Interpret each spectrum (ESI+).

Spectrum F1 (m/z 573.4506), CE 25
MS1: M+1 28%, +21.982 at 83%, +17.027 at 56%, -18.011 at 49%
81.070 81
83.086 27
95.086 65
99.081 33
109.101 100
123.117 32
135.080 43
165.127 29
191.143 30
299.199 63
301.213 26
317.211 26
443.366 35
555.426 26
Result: Ion formula probably C36H61O5+. Observed at 396 s.
Annotated peaks: 317.211: C20H29O3+ | 191.143: C13H19O+ | 165.127: C11H17O+ | 135.080: C9H11O+ | 123.117: C9H15+ | 109.101: C8H13+ | 99.081: C6H11O+ | 95.086: C7H11+ | 83.086: C6H11+ | 81.070: C6H9+

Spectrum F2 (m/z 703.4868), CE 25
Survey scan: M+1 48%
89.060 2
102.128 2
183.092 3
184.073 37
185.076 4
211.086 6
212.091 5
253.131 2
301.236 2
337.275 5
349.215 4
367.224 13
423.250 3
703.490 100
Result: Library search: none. No formula scored well. Small ions: 102.128 C6H16N+, 89.060 C4H9O2+. Observed at 397 s.

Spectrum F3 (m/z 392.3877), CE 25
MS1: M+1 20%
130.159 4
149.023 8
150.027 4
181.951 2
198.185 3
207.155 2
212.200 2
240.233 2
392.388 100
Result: C26H50NO+; most likely C26H49NO as [M+H]+. No structure assigned. Observed at 397 s.

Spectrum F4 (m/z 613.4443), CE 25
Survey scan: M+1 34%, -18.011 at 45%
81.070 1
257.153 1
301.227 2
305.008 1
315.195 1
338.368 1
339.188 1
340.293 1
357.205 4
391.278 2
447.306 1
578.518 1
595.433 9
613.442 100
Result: Ion formula probably C36H62NaO6+. Observed at 398 s.
Annotated peaks: 613.442: C36H62NaO6+ precursor | 595.433: C36H60NaO5+ (loss of H2O) | 357.205: C20H30NaO4+ | 257.153: C17H21O2+ | 81.070: C6H9+

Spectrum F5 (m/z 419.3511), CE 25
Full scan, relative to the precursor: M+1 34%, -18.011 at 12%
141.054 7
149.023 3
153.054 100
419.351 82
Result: C27H47O3+; most likely C27H46O3 as [M+H]+. No structure assigned. Observed at 399 s.
Candidates for C27H46O3 [M+H]+, with the chance of each: CCCCCCCCCCCCCCCCCCCCC1=CC(=O)C=C(OC)C1=O (in silico) 8% | COc1c(O)cc(O)cc1CCC(C)CCCC(C)CCCC(C)CCC=C(C)C 4% | other 88%
Annotated peaks: 419.351: C27H47O3+ precursor | 153.054: C8H9O3+ | 141.054: C7H9O3+

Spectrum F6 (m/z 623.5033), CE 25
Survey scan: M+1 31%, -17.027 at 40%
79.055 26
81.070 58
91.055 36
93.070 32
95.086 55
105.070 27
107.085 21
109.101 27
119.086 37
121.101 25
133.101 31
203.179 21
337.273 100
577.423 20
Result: C41H67O4+; most likely C41H68O5 as [M+H-H2O]+. No structure assigned. Class: Glycerolipids. This scan alone may not settle the call. Observed at 402 s.
Annotated peaks: 337.273: C21H37O3+ | 203.179: C15H23+ | 133.101: C10H13+ | 121.101: C9H13+ | 119.086: C9H11+ | 109.101: C8H13+ | 107.085: C8H11+ | 105.070: C8H9+ | 95.086: C7H11+ | 93.070: C7H9+ | 91.055: C7H7+ | 81.070: C6H9+ | 79.055: C6H7+

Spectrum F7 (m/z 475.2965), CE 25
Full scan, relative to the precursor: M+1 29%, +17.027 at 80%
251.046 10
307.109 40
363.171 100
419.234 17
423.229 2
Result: Ion formula C28H44O4P+; adduct and structure open. Observed at 404 s.

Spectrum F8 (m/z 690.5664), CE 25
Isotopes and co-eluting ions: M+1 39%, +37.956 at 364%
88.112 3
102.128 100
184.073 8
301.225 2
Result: Ion formula probably C42H76NO6+. Another ion of the same compound would help confirm this. Observed at 411 s.
Annotated peaks: 102.128: C6H16N+

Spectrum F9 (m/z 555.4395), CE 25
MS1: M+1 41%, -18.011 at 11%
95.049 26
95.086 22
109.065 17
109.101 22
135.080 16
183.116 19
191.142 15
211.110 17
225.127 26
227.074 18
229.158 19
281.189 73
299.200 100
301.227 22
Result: Ion formula C36H59O4+; adduct and structure open. Observed at 415 s.
Annotated peaks: 281.189: C20H25O+ | 225.127: C16H17O+ | 191.142: C13H19O+ | 135.080: C9H11O+ | 109.101: C8H13+ | 109.065: C7H9O+ | 95.086: C7H11+ | 95.049: C6H7O+

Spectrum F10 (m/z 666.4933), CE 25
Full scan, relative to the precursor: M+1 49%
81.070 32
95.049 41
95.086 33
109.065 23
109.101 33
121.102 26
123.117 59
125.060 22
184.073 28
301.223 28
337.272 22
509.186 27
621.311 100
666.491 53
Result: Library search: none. No formula scored well. Small ions: 125.060 C7H9O2+, 123.117 C9H15+, 121.102 C9H13+, 109.101 C8H13+, 109.065 C7H9O+, 95.086 C7H11+, 95.049 C6H7O+, 81.070 C6H9+. Observed at 419 s.

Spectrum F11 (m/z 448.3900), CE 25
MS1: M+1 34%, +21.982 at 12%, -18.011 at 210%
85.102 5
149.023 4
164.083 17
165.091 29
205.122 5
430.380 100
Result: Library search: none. Formula candidates: C27H50N3O2+ (score 0.78, explains 88%). If right, neutral C27H49N3O2, [M+H]+. If C27H50N3O2+: assigned ions: 430.380 C27H48N3O+, 205.122 C13H17O2+, 165.091 C10H13O2+, 164.083 C8H10N3O+, 85.102 C6H13+. Observed at 422 s.

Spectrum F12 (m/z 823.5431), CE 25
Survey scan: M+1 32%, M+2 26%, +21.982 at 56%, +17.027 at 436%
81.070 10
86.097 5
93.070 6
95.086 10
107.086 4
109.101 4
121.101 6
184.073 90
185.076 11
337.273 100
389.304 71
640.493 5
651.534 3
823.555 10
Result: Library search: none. No formula scored well. Small ions: 121.101 C9H13+, 95.086 C7H11+, 93.070 C7H9+, 81.070 C6H9+. Observed at 425 s.

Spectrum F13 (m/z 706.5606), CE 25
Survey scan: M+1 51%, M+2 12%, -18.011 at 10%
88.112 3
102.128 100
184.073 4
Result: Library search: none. Formula candidates: C42H76NO7+ (score 0.89, explains 100%). If right, neutral C42H75NO7, [M+H]+. Small ions: 102.128 C6H16N+. Observed at 428 s.

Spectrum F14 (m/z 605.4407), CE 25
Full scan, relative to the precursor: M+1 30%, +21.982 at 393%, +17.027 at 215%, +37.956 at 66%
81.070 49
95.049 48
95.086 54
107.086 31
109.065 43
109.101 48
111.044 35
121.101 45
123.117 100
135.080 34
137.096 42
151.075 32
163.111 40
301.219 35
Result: Ion formula probably C36H61O7+. Another ion of the same compound would help confirm this. Observed at 428 s.
Annotated peaks: 163.111: C11H15O+ | 151.075: C9H11O2+ | 137.096: C9H13O+ | 135.080: C9H11O+ | 123.117: C9H15+ | 121.101: C9H13+ | 111.044: C6H7O2+ | 109.101: C8H13+ | 109.065: C7H9O+ | 107.086: C8H11+ | 95.086: C7H11+ | 95.049: C6H7O+ | 81.070: C6H9+

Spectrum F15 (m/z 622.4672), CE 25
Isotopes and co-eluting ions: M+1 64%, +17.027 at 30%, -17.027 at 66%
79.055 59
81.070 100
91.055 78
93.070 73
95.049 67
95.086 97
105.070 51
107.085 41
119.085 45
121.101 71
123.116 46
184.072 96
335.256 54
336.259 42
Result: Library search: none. No formula scored well. Small ions: 123.116 C9H15+, 121.101 C9H13+, 119.085 C9H11+, 107.085 C8H11+, 105.070 C8H9+, 95.086 C7H11+, 95.049 C6H7O+, 93.070 C7H9+, 91.055 C7H7+, 81.070 C6H9+, 79.055 C6H7+. Observed at 439 s.

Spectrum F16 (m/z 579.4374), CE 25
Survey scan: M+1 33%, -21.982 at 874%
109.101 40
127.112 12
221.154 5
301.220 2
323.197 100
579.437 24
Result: Ion formula C36H60NaO4+; adduct and structure open. Another ion of the same compound would help confirm this. Observed at 441 s.

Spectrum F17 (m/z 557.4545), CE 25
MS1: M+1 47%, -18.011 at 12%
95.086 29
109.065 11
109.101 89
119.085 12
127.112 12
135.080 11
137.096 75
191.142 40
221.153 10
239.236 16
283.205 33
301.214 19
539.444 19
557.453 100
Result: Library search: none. No formula scored well. Neutral losses: H2O to 539.444. Small ions: 119.085 C9H11+, 109.101 C8H13+, 109.065 C7H9O+, 95.086 C7H11+. Observed at 446 s.

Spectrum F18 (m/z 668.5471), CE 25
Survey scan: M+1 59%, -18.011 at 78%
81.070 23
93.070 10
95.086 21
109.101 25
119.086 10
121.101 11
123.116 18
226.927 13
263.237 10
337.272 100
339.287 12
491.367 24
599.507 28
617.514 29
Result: Ion formula C39H74NO7+; adduct and structure open. Observed at 447 s.

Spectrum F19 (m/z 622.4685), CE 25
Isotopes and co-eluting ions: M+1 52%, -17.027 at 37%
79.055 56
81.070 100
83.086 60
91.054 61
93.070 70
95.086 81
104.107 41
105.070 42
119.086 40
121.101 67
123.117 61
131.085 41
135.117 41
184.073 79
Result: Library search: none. No formula scored well. Small ions: 135.117 C10H15+, 131.085 C10H11+, 123.117 C9H15+, 121.101 C9H13+, 119.086 C9H11+, 105.070 C8H9+, 104.107 C5H14NO+, 95.086 C7H11+, 93.070 C7H9+, 91.054 C7H7+, 83.086 C6H11+, 81.070 C6H9+, 79.055 C6H7+. Observed at 460 s.

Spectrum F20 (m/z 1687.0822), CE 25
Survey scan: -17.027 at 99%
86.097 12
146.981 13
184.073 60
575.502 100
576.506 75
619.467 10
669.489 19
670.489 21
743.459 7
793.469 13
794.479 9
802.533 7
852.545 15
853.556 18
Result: Ion formula C86H162NO26P2+; adduct and structure open. Another ion of the same compound would help confirm this. Much of the strong signal is not assigned to this ion. Observed at 460 s.

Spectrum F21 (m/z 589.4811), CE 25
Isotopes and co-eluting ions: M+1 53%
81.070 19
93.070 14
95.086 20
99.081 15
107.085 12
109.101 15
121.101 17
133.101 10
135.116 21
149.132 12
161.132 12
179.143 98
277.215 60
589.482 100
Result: Ion formula probably C37H65O5+. Observed at 464 s.
Annotated peaks: 589.482: C37H65O5+ precursor | 179.143: C12H19O+ | 161.132: C12H17+ | 135.116: C10H15+ | 133.101: C10H13+ | 121.101: C9H13+ | 109.101: C8H13+ | 107.085: C8H11+ | 99.081: C6H11O+ | 95.086: C7H11+ | 93.070: C7H9+ | 81.070: C6H9+

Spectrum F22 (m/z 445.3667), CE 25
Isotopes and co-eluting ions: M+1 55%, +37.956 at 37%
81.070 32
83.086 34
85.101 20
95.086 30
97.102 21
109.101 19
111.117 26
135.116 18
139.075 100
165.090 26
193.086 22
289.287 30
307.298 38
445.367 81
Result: C29H49O3+; most likely C29H48O3 as [M+H]+. No structure assigned. Observed at 467 s.
Annotated peaks: 445.367: C29H49O3+ precursor | 193.086: C11H13O3+ | 139.075: C8H11O2+ | 111.117: C8H15+ | 109.101: C8H13+ | 97.102: C7H13+ | 95.086: C7H11+ | 85.101: C6H13+ | 83.086: C6H11+ | 81.070: C6H9+

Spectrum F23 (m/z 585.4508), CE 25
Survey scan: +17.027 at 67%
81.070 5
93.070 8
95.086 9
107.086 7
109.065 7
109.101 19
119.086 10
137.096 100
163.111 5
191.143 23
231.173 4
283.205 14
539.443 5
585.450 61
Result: Ion formula probably C37H61O5+. Observed at 472 s.
Annotated peaks: 585.450: C37H61O5+ precursor | 191.143: C13H19O+ | 163.111: C11H15O+ | 137.096: C9H13O+ | 119.086: C9H11+ | 109.101: C8H13+ | 109.065: C7H9O+ | 107.086: C8H11+ | 95.086: C7H11+ | 93.070: C7H9+ | 81.070: C6H9+

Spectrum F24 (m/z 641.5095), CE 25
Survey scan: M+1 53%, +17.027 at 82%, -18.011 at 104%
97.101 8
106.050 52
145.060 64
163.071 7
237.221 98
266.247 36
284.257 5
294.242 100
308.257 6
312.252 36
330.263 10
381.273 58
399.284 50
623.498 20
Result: Ion formula C36H69N2O7+; adduct and structure open. Class: Carboxylic acids and derivatives. Observed at 491 s.
Annotated peaks: 623.498: C36H67N2O6+ (loss of H2O) | 399.284: C21H39N2O5+ | 330.263: C18H36NO4+ | 237.221: C16H29O+ | 163.071: C5H11N2O4+ | 145.060: C5H9N2O3+ | 106.050: C3H8NO3+ | 97.101: C7H13+

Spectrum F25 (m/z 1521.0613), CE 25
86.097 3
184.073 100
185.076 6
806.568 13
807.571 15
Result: Ion formula probably C84H152N3O16P2+. Observed at 498 s.

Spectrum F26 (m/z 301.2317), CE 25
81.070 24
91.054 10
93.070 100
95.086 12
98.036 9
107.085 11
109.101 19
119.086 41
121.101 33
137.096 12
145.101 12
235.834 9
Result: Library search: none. No formula scored well. Small ions: 109.101 C8H13+, 95.086 C7H11+, 93.070 C7H9+, 91.054 C7H7+, 81.070 C6H9+. The spectrum may be mixed. Observed at 501 s.

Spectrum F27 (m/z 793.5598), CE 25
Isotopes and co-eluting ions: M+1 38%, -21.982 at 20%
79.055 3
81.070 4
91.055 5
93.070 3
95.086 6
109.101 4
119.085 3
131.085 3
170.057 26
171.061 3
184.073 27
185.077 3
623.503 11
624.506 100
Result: Ion formula probably C45H79NO8P+. Observed at 511 s.

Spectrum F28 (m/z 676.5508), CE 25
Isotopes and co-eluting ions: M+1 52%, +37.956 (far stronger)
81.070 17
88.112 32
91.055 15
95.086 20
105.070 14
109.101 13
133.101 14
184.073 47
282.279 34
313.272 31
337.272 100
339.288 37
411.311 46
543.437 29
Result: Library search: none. No formula scored well. Small ions: 133.101 C10H13+, 109.101 C8H13+, 105.070 C8H9+, 95.086 C7H11+, 91.055 C7H7+, 88.112 C5H14N+, 81.070 C6H9+. Observed at 512 s.

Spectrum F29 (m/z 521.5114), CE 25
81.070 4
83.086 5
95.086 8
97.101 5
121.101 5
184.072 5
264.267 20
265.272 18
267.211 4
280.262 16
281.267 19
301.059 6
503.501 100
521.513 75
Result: Ion formula C34H66NO2+; adduct and structure open. What was isolated is the M+1 isotope of that ion. Observed at 518 s.

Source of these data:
Organism: Mus musculus
Instrument: Thermo Q Exactive Plus Orbitrap
This injection: time: 3 h NAC; material: liver; treatment: 24 h fasting then N-acetylcysteine; genotype: wild type; method: positive mode, reversed phase C18; chromatography: Reversed phase; ACQUITY UPLC CSH C18 (100 x 2.1mm,1.7um)
Study: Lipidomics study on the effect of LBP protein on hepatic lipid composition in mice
